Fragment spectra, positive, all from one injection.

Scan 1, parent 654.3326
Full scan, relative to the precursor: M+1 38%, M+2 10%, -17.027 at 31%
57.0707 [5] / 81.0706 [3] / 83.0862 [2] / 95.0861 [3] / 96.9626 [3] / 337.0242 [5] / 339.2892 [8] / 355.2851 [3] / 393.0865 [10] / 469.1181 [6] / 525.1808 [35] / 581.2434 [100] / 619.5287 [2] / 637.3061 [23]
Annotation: Best ion formula, uncertain: C33H54NO8P2+. tR 3.7 min. Collision energy 27.5.
Chance of each structure for C33H50O8P2 [M+NH4]+: CC(C)(C)c1ccc(OP2(=O)OCC3(CO2)COP(=O)(Oc2ccc(C(C)(C)C)cc2C(C)(C)C)OC3)c(C(C)(C)C)c1: 0.28 | other: 0.72

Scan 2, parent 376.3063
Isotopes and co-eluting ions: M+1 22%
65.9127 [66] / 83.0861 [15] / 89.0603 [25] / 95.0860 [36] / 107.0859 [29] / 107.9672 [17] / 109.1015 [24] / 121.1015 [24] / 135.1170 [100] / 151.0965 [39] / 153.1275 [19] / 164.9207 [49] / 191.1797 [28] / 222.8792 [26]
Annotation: Best ion formula, uncertain: C20H42NO5+. tR 3.5 min. Collision energy 27.5.

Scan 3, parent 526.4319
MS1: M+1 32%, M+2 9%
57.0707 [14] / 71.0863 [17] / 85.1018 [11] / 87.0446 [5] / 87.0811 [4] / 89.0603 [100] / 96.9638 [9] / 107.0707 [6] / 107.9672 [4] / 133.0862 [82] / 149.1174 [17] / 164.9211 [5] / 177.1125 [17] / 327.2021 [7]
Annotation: C27H60NO8+; most likely C27H56O8 as [M+NH4]+. No structure assigned. Class: Organooxygen compounds. tR 3.5 min. Collision energy 27.5.
Chance of each structure for C27H56O8 [M+NH4]+: CCCCCCCCCCCCCOCCOCCOCCOCCOCCOCCOCCO: 0.13 | CC(C)CCCCCCCCCCOCCOCCOCCOCCOCCOCCOCCO: 0.07 | CCCCCCCCCCCC(C)OCCOCCOCCOCCOCCOCCOCCO (in silico): 0.04 | other: 0.76

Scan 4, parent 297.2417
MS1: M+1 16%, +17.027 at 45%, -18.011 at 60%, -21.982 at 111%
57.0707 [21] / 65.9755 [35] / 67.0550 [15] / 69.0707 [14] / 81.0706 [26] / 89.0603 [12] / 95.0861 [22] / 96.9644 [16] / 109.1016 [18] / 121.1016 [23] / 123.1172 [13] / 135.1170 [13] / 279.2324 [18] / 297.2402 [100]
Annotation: Losses from the precursor: H2O to 279.2324. Fragments with one fitting formula: 109.1016 C8H13+, 95.0861 C7H11+, 81.0706 C6H9+. tR 3.4 min. Collision energy 27.5.

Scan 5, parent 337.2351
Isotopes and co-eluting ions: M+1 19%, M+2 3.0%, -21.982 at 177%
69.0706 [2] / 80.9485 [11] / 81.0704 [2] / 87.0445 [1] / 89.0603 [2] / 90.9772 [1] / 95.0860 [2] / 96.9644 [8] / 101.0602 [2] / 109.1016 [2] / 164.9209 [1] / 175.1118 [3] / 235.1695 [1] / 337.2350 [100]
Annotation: Ion formula C18H34NaO4+; adduct and structure open. Another ion of the same compound would help confirm this. tR 3.5 min. Collision energy 27.5.

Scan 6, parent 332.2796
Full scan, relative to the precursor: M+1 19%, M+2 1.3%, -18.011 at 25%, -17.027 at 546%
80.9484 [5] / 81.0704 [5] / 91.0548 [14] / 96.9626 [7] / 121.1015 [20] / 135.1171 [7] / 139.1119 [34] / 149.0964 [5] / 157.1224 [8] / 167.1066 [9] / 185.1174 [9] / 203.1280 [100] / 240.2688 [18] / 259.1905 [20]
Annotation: Likely Dibutyl sebacate, CCCCOC(=O)CCCCCCCCC(=O)OCCCC (C18H34O4, [M+NH4]+). Class: Fatty Acyls. tR 3.5 min. Collision energy 27.5.
Chance of each structure for C18H34O4 [M+NH4]+: Dibutyl sebacate, CCCCOC(=O)CCCCCCCCC(=O)OCCCC: 0.74 | 1-O-butyl 10-O-(2-methylpropyl) decanedioate, CCCCOC(=O)CCCCCCCCC(=O)OCC(C)C: 0.03 | other: 0.23

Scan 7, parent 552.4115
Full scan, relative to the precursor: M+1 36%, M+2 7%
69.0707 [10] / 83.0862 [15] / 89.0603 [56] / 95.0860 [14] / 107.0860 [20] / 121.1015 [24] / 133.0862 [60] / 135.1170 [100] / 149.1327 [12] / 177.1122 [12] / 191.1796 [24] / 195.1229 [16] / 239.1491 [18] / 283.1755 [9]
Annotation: Fragment formulas: 133.0862 C6H13O3+, 89.0603 C4H9O2+. Best ion formula, uncertain: C28H58NO9+. tR 3.6 min. Collision energy 27.5.

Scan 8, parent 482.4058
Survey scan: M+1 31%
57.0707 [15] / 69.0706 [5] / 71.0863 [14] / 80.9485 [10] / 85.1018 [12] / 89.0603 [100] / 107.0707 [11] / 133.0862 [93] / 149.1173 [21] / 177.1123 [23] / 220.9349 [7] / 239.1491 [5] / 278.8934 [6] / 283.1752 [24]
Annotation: C25H56NO7+; most likely C25H52O7 as [M+NH4]+. No structure assigned. Class: Organooxygen compounds. tR 3.5 min. Collision energy 27.5.
Chance of each structure for C25H52O7 [M+NH4]+: CCCCCCCCCCCCCOCCOCCOCCOCCOCCOCCO: 0.15 | CCCCCCCCCCCC(C)OCCOCCOCCOCCOCCOCCO (in silico): 0.08 | other: 0.77

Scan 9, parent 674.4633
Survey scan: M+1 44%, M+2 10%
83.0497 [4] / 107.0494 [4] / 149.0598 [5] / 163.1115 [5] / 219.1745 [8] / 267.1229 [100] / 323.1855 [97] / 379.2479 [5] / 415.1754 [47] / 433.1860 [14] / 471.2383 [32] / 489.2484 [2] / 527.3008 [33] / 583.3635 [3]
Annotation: Likely CC(C)(C)c1cc(CCC(=O)OCC(CO)(CO)COC(=O)CCc2cc(C(C)(C)C)c(O)c(C(C)(C)C)c2)cc(C(C)(C)C)c1O (C39H60O8, [M+NH4]+). Class: Benzene and substituted derivatives. tR 3.4 min. Collision energy 27.5.
Chance of each structure for C39H60O8 [M+NH4]+: CC(C)(C)c1cc(CCC(=O)OCC(CO)(CO)COC(=O)CCc2cc(C(C)(C)C)c(O)c(C(C)(C)C)c2)cc(C(C)(C)C)c1O: 0.77 | other: 0.23

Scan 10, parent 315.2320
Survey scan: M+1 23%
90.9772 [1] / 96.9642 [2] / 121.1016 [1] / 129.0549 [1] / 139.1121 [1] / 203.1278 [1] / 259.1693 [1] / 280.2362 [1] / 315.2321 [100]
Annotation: Ion formula C21H31O2+; adduct and structure open. A better scan would help confirm this. tR 3.4 min. Collision energy 27.5.

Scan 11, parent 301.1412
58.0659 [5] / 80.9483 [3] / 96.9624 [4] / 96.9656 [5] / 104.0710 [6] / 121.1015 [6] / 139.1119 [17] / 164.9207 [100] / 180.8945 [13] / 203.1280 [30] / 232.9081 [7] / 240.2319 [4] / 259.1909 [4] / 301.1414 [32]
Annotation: Ion formula C16H22NaO4+; adduct and structure open. Another ion of the same compound would help confirm this. The spectrum may be mixed. tR 3.6 min. Collision energy 27.5.

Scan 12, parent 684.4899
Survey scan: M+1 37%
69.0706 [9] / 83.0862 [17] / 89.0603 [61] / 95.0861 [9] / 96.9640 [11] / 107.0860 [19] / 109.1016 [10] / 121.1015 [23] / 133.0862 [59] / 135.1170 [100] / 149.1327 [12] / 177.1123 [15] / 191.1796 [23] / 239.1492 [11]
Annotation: C34H70NO12+; most likely C34H66O12 as [M+NH4]+. No structure assigned. tR 3.4 min. Collision energy 27.5.
Chance of each structure for C34H66O12 [M+NH4]+: CC(C)CC(C)(C#CC(C)(CC(C)C)OCCOCCOCCOCCOCCO)OCCOCCOCCOCCOCCO: 0.35 | other: 0.65

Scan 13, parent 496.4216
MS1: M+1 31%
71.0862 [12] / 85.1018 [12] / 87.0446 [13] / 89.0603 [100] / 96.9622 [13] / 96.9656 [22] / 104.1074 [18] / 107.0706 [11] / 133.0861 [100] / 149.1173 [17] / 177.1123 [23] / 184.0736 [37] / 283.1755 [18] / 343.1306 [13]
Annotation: Fragments with one fitting formula: 133.0861 C6H13O3+, 104.1074 C5H14NO+, 89.0603 C4H9O2+. tR 3.7 min. Collision energy 27.5.

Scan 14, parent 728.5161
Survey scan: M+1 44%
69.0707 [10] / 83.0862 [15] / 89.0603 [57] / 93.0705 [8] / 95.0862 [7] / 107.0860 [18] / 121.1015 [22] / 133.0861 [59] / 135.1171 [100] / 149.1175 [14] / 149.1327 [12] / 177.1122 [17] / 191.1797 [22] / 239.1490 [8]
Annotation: Best ion formula, uncertain: C36H74NO13+. This spectrum alone may not be enough to confirm it. tR 3.4 min. Collision energy 27.5.
Chance of each structure for C36H70O13 [M+NH4]+: CCCCCCCCCC(=O)OCCOCCOCCOCCOCCOCCOCCOCCOCCOCCOC(=O)CCCCC: 0.12 | CCCCC(CC)C(=O)OCCOCCOCCOCCOCCOCCOCCOCCOCCOCCOC(=O)C(CC)CCCC: 0.08 | CCCCCCCC(=O)OCCOCCOCCOCCOCCOCCOCCOCCOCCOCCOC(=O)C(CC)CCCC: 0.04 | other: 0.76

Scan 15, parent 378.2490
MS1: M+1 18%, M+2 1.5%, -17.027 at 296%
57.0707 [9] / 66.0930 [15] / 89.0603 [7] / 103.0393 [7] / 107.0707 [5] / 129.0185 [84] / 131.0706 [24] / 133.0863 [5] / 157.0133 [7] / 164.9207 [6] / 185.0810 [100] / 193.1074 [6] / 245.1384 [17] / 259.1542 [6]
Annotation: Likely Tributyl citrate, CCCCOC(=O)CC(O)(CC(=O)OCCCC)C(=O)OCCCC (C18H32O7, [M+NH4]+). Class: Carboxylic acids and derivatives. tR 3.5 min. Collision energy 27.5.
Chance of each structure for C18H32O7 [M+NH4]+: Tributyl citrate, CCCCOC(=O)CC(O)(CC(=O)OCCCC)C(=O)OCCCC: 0.70 | tris(2-methylpropyl) 2-hydroxypropane-1,2,3-tricarboxylate, CC(C)COC(=O)CC(O)(CC(=O)OCC(C)C)C(=O)OCC(C)C: 0.05 | dibutyl 2-(1-butylperoxyethenyl)-2-hydroxybutanedioate, C=C(OOCCCC)C(O)(CC(=O)OCCCC)C(=O)OCCCC: 0.03 | other: 0.22

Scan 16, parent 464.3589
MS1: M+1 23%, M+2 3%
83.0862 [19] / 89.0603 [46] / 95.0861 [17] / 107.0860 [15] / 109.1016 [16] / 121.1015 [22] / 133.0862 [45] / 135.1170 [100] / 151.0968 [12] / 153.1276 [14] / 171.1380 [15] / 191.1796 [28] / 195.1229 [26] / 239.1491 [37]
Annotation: Best ion formula, uncertain: C24H50NO7+. This spectrum alone may not be enough to confirm it. tR 3.5 min. Collision energy 27.5.
Chance of each structure for C24H46O7 [M+NH4]+: Tetraethylene glycol di(2-ethylhexanoate), CCCCC(CC)C(=O)OCCOCCOCCOCCOC(=O)C(CC)CCCC: 0.48 | 2-[2-[2-(2-octanoyloxyethoxy)ethoxy]ethoxy]ethyl octanoate, CCCCCCCC(=O)OCCOCCOCCOCCOC(=O)CCCCCCC: 0.03 | other: 0.49

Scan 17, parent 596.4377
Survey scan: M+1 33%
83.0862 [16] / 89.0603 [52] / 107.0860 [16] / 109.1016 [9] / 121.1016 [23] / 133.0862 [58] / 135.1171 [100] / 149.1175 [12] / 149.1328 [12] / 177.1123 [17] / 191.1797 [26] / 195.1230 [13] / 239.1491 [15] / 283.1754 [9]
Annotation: Best ion formula, uncertain: C30H62NO10+. tR 3.6 min. Collision energy 27.5.

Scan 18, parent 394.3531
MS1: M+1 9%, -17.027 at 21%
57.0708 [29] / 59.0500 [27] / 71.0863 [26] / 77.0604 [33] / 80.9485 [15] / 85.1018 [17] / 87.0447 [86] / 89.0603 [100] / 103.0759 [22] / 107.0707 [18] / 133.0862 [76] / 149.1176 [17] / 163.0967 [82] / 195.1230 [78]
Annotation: Best ion formula, uncertain: C21H48NO5+. tR 3.7 min. Collision energy 27.5.
Chance of each structure for C21H44O5 [M+NH4]+: 2-[2-[2-(2-tridecoxyethoxy)ethoxy]ethoxy]ethanol, CCCCCCCCCCCCCOCCOCCOCCOCCO: 0.26 | other: 0.74

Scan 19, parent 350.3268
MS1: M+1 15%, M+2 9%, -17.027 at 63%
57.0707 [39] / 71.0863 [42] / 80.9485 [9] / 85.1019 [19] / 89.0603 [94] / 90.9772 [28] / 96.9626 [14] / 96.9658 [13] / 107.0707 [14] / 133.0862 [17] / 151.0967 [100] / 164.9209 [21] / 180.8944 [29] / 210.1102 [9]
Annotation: Fragments: 151.0967 C6H15O4+, 85.1019 C6H13+, 71.0863 C5H11+, 57.0707 C4H9+. C19H44NO4+; most likely C19H40O4 as [M+NH4]+. No structure assigned. Class: Organooxygen compounds. tR 3.5 min. Collision energy 27.5.
Chance of each structure for C19H40O4 [M+NH4]+: 2-[2-(2-tridecoxyethoxy)ethoxy]ethanol, CCCCCCCCCCCCCOCCOCCOCCO: 0.49 | 2-[2-(2-tridecan-2-yloxyethoxy)ethoxy]ethanol, CCCCCCCCCCCC(C)OCCOCCOCCO: 0.05 | other: 0.46

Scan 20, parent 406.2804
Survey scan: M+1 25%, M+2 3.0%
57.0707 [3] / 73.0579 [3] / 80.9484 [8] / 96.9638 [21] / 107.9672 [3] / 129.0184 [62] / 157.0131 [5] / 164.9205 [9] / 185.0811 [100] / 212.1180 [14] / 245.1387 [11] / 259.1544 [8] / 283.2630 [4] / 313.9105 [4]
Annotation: [M+NH4]+ of C20H36O7; a weak lead is CCCCCCOC(=O)C(O)(CC(=O)OCCCC)CC(=O)OCCCC or something close to it. Class: Carboxylic acids and derivatives. tR 3.4 min. Collision energy 27.5.
Chance of each structure for C20H36O7 [M+NH4]+: CCCCCCOC(=O)C(O)(CC(=O)OCCCC)CC(=O)OCCCC: 0.41 | CCCCCCOC(=O)CC(O)(CC(=O)OCCCC)C(=O)OCCCC (in silico): 0.07 | other: 0.52

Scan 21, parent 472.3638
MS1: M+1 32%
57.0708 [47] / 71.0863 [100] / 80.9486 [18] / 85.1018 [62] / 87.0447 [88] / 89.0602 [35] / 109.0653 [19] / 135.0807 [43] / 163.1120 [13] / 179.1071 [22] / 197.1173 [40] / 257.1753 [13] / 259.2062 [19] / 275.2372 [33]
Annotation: Best ion formula, uncertain: C26H50NO6+. This spectrum alone may not be enough to confirm it. tR 3.4 min. Collision energy 27.5.

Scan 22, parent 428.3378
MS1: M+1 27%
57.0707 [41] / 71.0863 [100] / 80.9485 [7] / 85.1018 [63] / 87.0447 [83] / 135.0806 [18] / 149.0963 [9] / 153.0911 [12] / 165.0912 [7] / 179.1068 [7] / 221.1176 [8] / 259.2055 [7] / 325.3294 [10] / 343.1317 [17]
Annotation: C24H46NO5+; most likely C24H42O5 as [M+NH4]+. No structure assigned. tR 3.6 min. Collision energy 27.5.

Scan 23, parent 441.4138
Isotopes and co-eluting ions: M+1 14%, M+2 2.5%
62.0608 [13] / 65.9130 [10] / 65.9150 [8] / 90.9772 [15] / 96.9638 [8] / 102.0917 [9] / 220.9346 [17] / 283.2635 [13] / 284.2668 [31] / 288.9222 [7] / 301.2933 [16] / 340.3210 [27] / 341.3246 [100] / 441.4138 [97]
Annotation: Ion formula C27H54NO3+; adduct and structure open. The selected precursor is its M+1 isotope peak. tR 3.6 min. Collision energy 27.5.

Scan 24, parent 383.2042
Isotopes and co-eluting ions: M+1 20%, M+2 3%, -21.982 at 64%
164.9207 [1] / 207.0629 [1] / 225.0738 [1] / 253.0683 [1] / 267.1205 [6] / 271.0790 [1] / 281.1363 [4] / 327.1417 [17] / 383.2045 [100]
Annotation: Likely Tributyl citrate, CCCCOC(=O)CC(O)(CC(=O)OCCCC)C(=O)OCCCC (C18H32O7, [M+Na]+). Class: Carboxylic acids and derivatives. tR 3.5 min. Collision energy 27.5.
Chance of each structure for C18H32O7 [M+Na]+: Tributyl citrate, CCCCOC(=O)CC(O)(CC(=O)OCCCC)C(=O)OCCCC: 0.88 | tris(2-methylpropyl) 2-hydroxypropane-1,2,3-tricarboxylate, CC(C)COC(=O)CC(O)(CC(=O)OCC(C)C)C(=O)OCC(C)C: 0.06 | other: 0.06

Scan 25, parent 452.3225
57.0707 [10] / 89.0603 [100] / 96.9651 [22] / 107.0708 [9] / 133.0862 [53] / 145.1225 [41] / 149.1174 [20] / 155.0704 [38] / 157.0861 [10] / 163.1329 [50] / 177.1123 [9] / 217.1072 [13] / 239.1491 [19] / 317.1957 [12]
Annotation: Fragments: 133.0862 C6H13O3+, 89.0603 C4H9O2+. Likely Bis[2-(2-butoxyethoxy)ethyl] hexandioate, CCCCOCCOCCOC(=O)CCCCC(=O)OCCOCCOCCCC (C22H42O8, [M+NH4]+). The spectrum may be mixed. tR 3.6 min. Collision energy 27.5.
Chance of each structure for C22H42O8 [M+NH4]+: Bis[2-(2-butoxyethoxy)ethyl] hexandioate, CCCCOCCOCCOC(=O)CCCCC(=O)OCCOCCOCCCC: 0.71 | other: 0.29

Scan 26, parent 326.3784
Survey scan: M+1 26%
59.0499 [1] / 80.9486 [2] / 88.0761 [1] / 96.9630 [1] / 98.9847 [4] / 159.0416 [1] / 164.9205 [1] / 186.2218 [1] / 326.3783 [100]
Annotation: Best ion formula, uncertain: C22H48N+. tR 3.6 min. Collision energy 27.5.

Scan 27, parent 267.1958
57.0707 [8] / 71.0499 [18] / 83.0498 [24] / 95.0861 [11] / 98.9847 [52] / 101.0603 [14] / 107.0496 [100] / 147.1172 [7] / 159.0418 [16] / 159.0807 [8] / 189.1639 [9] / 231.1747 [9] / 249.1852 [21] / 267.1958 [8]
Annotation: Peaks explained: 107.0496 C7H7O+, 83.0498 C5H7O+. C16H27O3+; most likely C16H26O3 as [M+H]+. No structure assigned. The spectrum may be mixed. tR 3.4 min. Collision energy 27.5.

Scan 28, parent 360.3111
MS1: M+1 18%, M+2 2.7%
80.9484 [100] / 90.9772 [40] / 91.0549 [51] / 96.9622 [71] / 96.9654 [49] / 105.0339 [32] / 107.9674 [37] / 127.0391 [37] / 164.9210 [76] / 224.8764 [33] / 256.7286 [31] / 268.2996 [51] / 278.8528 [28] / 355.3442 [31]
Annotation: Best ion formula, uncertain: C20H42NO4+. Another ion of the same compound would help confirm this. tR 3.5 min. Collision energy 27.5.

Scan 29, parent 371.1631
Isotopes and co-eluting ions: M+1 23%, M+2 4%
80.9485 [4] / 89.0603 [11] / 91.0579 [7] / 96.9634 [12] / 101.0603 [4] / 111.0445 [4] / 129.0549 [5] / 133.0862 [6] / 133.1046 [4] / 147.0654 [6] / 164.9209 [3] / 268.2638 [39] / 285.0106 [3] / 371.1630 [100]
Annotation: Fragments with one fitting formula: 133.0862 C6H13O3+, 129.0549 C6H9O3+, 89.0603 C4H9O2+. tR 3.6 min. Collision energy 27.5.

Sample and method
Organism or sample type: Homo sapiens
Mass spectrometer: Thermo Q Exactive Orbitrap
Sample metadata: material: adipose tissue; clinical group: healthy; extract: hexane phase (neutral lipids); chromatography: Reversed phase; Thermo Accucore C18 (150 x 2.1mm,2.6um); sample source: Gluteal WAT; extraction phase: HEX
Dataset: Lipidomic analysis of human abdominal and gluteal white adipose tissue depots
